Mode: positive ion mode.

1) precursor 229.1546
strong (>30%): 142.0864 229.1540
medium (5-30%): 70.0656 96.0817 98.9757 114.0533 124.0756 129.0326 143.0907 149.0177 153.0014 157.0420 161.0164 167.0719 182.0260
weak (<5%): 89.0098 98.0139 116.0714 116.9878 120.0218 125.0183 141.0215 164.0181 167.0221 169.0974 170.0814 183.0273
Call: [M]+ of C11H21N2O3; best candidate, uncertain: Tmap, CC(C(=O)N1CCCC1C(=O)[O-])[N+](C)(C)C. Retention time: 0.4 min.
Assigned peaks: 229.1540 = C11H21N2O3+ precursor; 170.0814 = C8H12NO3+ loss of C3H9N; 169.0974 = C8H13N2O2+ loss of C3H8O; 142.0864 = C7H12NO2+ loss of C4H9NO; 124.0756 = C7H10NO+ loss of C4H11NO2; 116.0714 = C5H10NO2+ loss of C6H11NO; 96.0817 = C6H10N+ loss of C5H11NO3; 70.0656 = C4H8N+ loss of C7H13NO3
Chance of each structure for C11H20N2O3 [M]+: Tmap, CC(C(=O)N1CCCC1C(=O)[O-])[N+](C)(C)C, p=0.62; other, p=0.38

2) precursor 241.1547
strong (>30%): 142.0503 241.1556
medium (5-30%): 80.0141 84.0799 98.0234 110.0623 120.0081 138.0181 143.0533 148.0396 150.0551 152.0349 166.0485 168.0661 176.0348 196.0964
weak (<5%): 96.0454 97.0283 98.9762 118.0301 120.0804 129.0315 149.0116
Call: Ion formula probably C12H21N2O3+. A better scan would help confirm this. Retention time: 0.5 min.
Assigned peaks: 241.1556 = C12H21N2O3+ precursor; 196.0964 = C10H14NO3+ loss of C2H7N; 168.0661 = C8H10NO3+ loss of C4H11N; 142.0503 = C6H8NO3+ loss of C6H13N; 120.0804 = C8H10N+ loss of C4H11NO3; 98.0234 = C4H4NO2+ loss of C8H17NO; 97.0283 = C5H5O2+ loss of C7H16N2O; 96.0454 = C5H6NO+ loss of C7H15NO2; 84.0799 = C5H10N+ loss of C7H11NO3; 80.0141 = C4H2NO+ loss of C8H19NO2

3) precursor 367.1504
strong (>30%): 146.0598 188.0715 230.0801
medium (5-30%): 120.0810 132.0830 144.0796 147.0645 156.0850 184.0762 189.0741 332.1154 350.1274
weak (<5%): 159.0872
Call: Tentatively 1-beta-D-Glucopyranosyl-L-tryptophan, NC(Cc1cn(C2OC(CO)C(O)C(O)C2O)c2ccccc12)C(=O)O or a related isomer (C17H22N2O7, [M+H]+). A better scan would help confirm this. Retention time: 0.6 min.
Assigned peaks: 188.0715 = C11H10NO2+ loss of C6H13NO5; 184.0762 = C12H10NO+ loss of C5H13NO6; 146.0598 = C9H8NO+; 120.0810 = C8H10N+
Chance of each structure for C17H22N2O7 [M+H]+: 1-beta-D-Glucopyranosyl-L-tryptophan, NC(Cc1cn(C2OC(CO)C(O)C(O)C2O)c2ccccc12)C(=O)O, p=0.16; Tryptophan 2-C-mannoside, NC(Cc1c(C2OC(CO)C(O)C(O)C2O)[nH]c2ccccc12)C(=O)O, p=0.07; other, p=0.77

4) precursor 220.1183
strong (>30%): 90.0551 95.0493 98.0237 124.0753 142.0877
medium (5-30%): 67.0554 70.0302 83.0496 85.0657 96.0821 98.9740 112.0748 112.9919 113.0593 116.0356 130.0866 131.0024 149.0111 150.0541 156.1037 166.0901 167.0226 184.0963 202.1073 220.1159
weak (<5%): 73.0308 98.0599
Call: [M+H]+ of C9H17NO5; best candidate, uncertain: pantothenic acid, CC(C)(CO)C(O)C(=O)NCCC(=O)O. A better scan would help confirm this. Retention time: 0.6 min.
Assigned peaks: 220.1159 = C9H18NO5+ precursor; 202.1073 = C9H16NO4+ loss of H2O; 184.0963 = C9H14NO3+ loss of 2 H2O; 150.0541 = C8H8NO2+ loss of CH10O3; 130.0866 = C6H12NO2+ loss of C3H6O3; 124.0753 = C7H10NO+ loss of C2H8O4; 113.0593 = C6H9O2+ loss of C3H9NO3; 112.0748 = C6H10NO+ loss of C3H8O4; 98.0599 = C5H8NO+ loss of C4H10O4; 98.0237 = C4H4NO2+ loss of C5H14O3; 95.0493 = C6H7O+ loss of C3H11NO4; 90.0551 = C3H8NO2+ loss of C6H10O3; 85.0657 = C5H9O+ loss of C4H9NO4; 83.0496 = C5H7O+ loss of C4H11NO4
Chance of each structure for C9H17NO5 [M+H]+: pantothenic acid, CC(C)(CO)C(O)C(=O)NCCC(=O)O, p=0.61; 3-[(3,5-dihydroxy-3-methylpentanoyl)amino]propanoic acid, CC(O)(CCO)CC(=O)NCCC(=O)O, p=0.08; 3-[(2,4-dihydroxy-4-methylpentanoyl)amino]propanoic acid, CC(C)(O)CC(O)C(=O)NCCC(=O)O, p=0.04; 3-[(2,5-dihydroxy-4-methylpentanoyl)amino]propanoic acid, CC(CO)CC(O)C(=O)NCCC(=O)O, p=0.04; other, p=0.23

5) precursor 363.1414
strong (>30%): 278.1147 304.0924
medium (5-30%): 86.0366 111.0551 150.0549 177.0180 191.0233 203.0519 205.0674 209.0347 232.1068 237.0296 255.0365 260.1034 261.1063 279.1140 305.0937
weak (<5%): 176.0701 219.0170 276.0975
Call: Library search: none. Formula candidates: C15H19N6O5+ 0.20. Small ions: 111.0551 C5H7N2O+. Retention time: 0.6 min.

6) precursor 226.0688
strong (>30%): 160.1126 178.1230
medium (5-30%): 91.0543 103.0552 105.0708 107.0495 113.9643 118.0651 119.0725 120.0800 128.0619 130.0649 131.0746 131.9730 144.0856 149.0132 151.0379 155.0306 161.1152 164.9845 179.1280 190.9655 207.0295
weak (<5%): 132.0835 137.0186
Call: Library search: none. Formula: undetermined. Retention time: 0.8 min.

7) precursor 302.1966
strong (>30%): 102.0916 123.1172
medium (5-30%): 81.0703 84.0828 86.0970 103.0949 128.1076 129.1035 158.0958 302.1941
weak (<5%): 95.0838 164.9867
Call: [M+H]+ of C15H27NO5; best candidate, uncertain: CC1(C)CC(OC(=O)CCC(=O)O)CC(C)(C)N1CCO. Retention time: 0.8 min.
Assigned peaks: 302.1941 = C15H28NO5+ precursor; 158.0958 = C11H12N+ loss of C4H16O5; 128.1076 = C7H14NO+ loss of C8H14O4; 123.1172 = C9H15+ loss of C6H13NO5; 102.0916 = C5H12NO+; 86.0970 = C5H12N+; 81.0703 = C6H9+
Chance of each structure for C15H27NO5 [M+H]+: CC1(C)CC(OC(=O)CCC(=O)O)CC(C)(C)N1CCO, p=0.64; CC1(C)CC(O)CC(C)(C)N1CCOC(=O)CCC(=O)O, p=0.05; CCON1C(C)(C)CC(OC(=O)CCC(=O)O)CC1(C)C, p=0.04; CC(O)N1C(C)(C)CC(OC(=O)CCC(=O)O)CC1(C)C, p=0.03; other, p=0.24

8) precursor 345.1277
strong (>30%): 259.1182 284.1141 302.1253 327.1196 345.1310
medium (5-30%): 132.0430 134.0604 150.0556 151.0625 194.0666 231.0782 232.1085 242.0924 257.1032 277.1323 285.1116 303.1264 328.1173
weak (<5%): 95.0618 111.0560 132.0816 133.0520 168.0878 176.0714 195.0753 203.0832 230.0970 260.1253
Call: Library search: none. Formula: undetermined. Small ions: 132.0816 C9H10N+, 111.0560 C5H7N2O+. Retention time: 0.9 min.

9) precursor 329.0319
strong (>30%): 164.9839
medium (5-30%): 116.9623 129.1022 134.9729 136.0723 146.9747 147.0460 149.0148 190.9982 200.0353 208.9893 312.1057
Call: Likely inorganic or metal-containing ion. Retention time: 1.0 min.

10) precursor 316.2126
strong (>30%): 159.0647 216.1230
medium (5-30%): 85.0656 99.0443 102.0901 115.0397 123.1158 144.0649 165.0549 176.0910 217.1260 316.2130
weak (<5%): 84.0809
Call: [M+H]+ of C16H29NO5; best candidate, uncertain: COC(=O)CCC(=O)OCCN1C(C)(C)CC(O)CC1(C)C. Retention time: 1.5 min.
Assigned peaks: 316.2130 = C16H30NO5+ precursor; 216.1230 = C10H18NO4+ loss of C6H12O; 176.0910 = C7H14NO4+ loss of C9H16O; 165.0549 = C9H9O3+ loss of C7H21NO2; 159.0647 = C7H11O4+ loss of C9H19NO; 144.0649 = C6H10NO3+ loss of C10H20O2; 115.0397 = C5H7O3+; 99.0443 = C5H7O2+; 85.0656 = C5H9O+; 84.0809 = C5H10N+
Chance of each structure for C16H29NO5 [M+H]+: COC(=O)CCC(=O)OCCN1C(C)(C)CC(O)CC1(C)C, p=0.64; C=C(CC(=O)OC)OOCCN1C(C)(C)CC(O)CC1(C)C, p=0.06; COC(=O)CCC(=O)OCCN1C(C)(C)CCC(O)C1(C)C, p=0.03; other, p=0.27

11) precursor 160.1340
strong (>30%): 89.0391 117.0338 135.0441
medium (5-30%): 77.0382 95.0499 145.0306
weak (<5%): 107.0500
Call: Ion formula probably C8H18NO2+. Some main peaks are unassigned, so the spectrum may be mixed. Retention time: 2.2 min.

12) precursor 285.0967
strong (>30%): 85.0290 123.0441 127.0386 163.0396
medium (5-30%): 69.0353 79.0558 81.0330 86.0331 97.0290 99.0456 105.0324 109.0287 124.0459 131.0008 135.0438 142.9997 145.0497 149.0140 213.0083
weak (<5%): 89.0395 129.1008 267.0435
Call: Likely Benzoyl-beta-D-glucoside, O=C(OC1OC(CO)C(O)C(O)C1O)c1ccccc1 or a close isomer (C13H16O7, [M+H]+). Retention time: 2.2 min.
Assigned peaks: 163.0396 = C9H7O3+ loss of C4H10O4; 145.0497 = C6H9O4+ loss of C7H8O3; 135.0438 = C8H7O2+ loss of C5H10O5; 127.0386 = C6H7O3+ loss of C7H10O4; 123.0441 = C7H7O2+ loss of C6H10O5; 109.0287 = C6H5O2+ loss of C7H12O5; 97.0290 = C5H5O2+ loss of C8H12O5; 89.0395 = C7H5+ loss of C6H12O7; 85.0290 = C4H5O2+; 81.0330 = C5H5O+
Chance of each structure for C13H16O7 [M+H]+: Benzoyl-beta-D-glucoside, O=C(OC1OC(CO)C(O)C(O)C1O)c1ccccc1, p=0.75; other, p=0.25

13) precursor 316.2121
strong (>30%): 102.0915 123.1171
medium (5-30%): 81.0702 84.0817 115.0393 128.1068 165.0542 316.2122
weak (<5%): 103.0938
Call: C16H30NO5+; most likely C16H29NO5 as [M+H]+. No structure assigned. Retention time: 2.3 min.
Assigned peaks: 316.2122 = C16H30NO5+ precursor; 165.0542 = C9H9O3+ loss of C7H21NO2; 128.1068 = C7H14NO+ loss of C9H16O4; 123.1171 = C9H15+ loss of C7H15NO5; 115.0393 = C5H7O3+; 102.0915 = C5H12NO+; 84.0817 = C5H10N+; 81.0702 = C6H9+
Chance of each structure for C16H29NO5 [M+H]+: COC(=O)CCC(=O)OCCN1C(C)(C)CC(O)CC1(C)C, p=0.11; CC1(C)CC(OC(=O)CCCC(=O)O)CC(C)(C)N1CCO (in silico), p=0.03; COC(=O)CCC(=O)OC1CC(C)(C)N(CCO)C(C)(C)C1 (in silico), p=0.03; other, p=0.83

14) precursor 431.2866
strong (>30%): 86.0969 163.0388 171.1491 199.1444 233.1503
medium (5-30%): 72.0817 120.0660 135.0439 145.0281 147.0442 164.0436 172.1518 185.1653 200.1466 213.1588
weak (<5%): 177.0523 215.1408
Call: C20H39N4O6+; most likely C20H38N4O6 as [M+H]+. No structure assigned. Retention time: 2.5 min.
Assigned peaks: 233.1503 = C10H21N2O4+ loss of C10H18N2O2; 199.1444 = C10H19N2O2+; 185.1653 = C10H21N2O+; 171.1491 = C9H19N2O+; 163.0388 = C9H7O3+; 147.0442 = C9H7O2+; 145.0281 = C9H5O2+; 135.0439 = C8H7O2+; 120.0660 = C4H10NO3+; 86.0969 = C5H12N+; 72.0817 = C4H10N+
Chance of each structure for C20H38N4O6 [M+H]+: CC(C)CC(NC(=O)C(NC(=O)C(N)C(C)C)C(C)C)C(=O)NC(C(=O)O)C(C)O (in silico), p=0.08; CCC(C)C(NC(=O)C(NC(=O)C(N)C(C)C)C(C)C)C(=O)NC(C(=O)O)C(C)O (in silico), p=0.05; other, p=0.87

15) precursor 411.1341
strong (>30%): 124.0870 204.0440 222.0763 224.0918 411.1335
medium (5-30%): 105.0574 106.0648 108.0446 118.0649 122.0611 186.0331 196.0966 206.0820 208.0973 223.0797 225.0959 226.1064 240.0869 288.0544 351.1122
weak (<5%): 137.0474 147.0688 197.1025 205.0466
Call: C17H23N4O6S+; most likely C17H22N4O6S as [M+H]+. No structure assigned. Retention time: 2.5 min.
Assigned peaks: 411.1335 = C17H23N4O6S+ precursor; 351.1122 = C15H19N4O4S+ loss of C2H4O2; 288.0544 = C11H14NO6S+ loss of C6H9N3; 240.0869 = C11H14NO5+ loss of C6H9N3OS; 224.0918 = C11H14NO4+ loss of C6H9N3O2S; 222.0763 = C11H12NO4+ loss of C6H11N3O2S; 208.0973 = C11H14NO3+; 206.0820 = C11H12NO3+; 196.0966 = C10H14NO3+; 124.0870 = C6H10N3+; 122.0611 = C7H8NO+; 118.0649 = C8H8N+; 108.0446 = C6H6NO+; 106.0648 = C7H8N+; 105.0574 = C7H7N+•
Chance of each structure for C17H22N4O6S [M+H]+: Cc1cc(C)nc(NS(=O)(=O)c2ccc(NCC(=O)C(O)C(O)CO)cc2)n1 (in silico), p=0.11; other, p=0.89

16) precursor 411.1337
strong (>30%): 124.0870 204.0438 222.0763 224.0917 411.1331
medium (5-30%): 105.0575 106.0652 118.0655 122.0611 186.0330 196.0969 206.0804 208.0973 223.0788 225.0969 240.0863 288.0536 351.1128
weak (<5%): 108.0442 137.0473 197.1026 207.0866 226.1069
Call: C17H23N4O6S+; most likely C17H22N4O6S as [M+H]+. No structure assigned. Retention time: 2.6 min.
Assigned peaks: 411.1331 = C17H23N4O6S+ precursor; 351.1128 = C15H19N4O4S+ loss of C2H4O2; 288.0536 = C11H14NO6S+ loss of C6H9N3; 240.0863 = C11H14NO5+ loss of C6H9N3OS; 226.1069 = C11H16NO4+ loss of C6H7N3O2S; 224.0917 = C11H14NO4+ loss of C6H9N3O2S; 222.0763 = C11H12NO4+ loss of C6H11N3O2S; 208.0973 = C11H14NO3+; 206.0804 = C11H12NO3+; 196.0969 = C10H14NO3+; 186.0330 = C6H8N3O2S+; 124.0870 = C6H10N3+; 122.0611 = C7H8NO+; 118.0655 = C8H8N+; 108.0442 = C6H6NO+; 106.0652 = C7H8N+; 105.0575 = C7H7N+•
Chance of each structure for C17H22N4O6S [M+H]+: Cc1cc(C)nc(NS(=O)(=O)c2ccc(NCC(=O)C(O)C(O)CO)cc2)n1 (in silico), p=0.11; other, p=0.89

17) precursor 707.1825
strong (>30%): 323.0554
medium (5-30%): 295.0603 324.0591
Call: Ion formula probably C32H35O18+. Retention time: 2.9 min.
Assigned peaks: 323.0554 = C18H11O6+; 295.0603 = C17H11O5+

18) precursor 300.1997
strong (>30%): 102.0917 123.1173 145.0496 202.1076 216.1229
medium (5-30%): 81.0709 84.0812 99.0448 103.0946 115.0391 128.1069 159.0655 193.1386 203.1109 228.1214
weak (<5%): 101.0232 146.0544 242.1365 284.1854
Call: Reads as magnesium adduct ion (MgC12H31NO4Na+). Retention time: 3.0 min.

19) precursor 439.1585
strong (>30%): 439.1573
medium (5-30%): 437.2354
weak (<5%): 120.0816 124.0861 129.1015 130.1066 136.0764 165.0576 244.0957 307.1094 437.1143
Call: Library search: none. Formula: undetermined. Small ions: 136.0764 C8H10NO+, 120.0816 C8H10N+. Retention time: 3.0 min.

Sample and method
Organism or sample type: Malus domestica
MS platform: maXis
Study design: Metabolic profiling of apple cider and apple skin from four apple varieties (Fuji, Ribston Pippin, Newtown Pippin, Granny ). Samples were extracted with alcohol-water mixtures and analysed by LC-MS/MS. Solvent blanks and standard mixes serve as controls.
Material: apple cider
Strain: Newtown Pippin
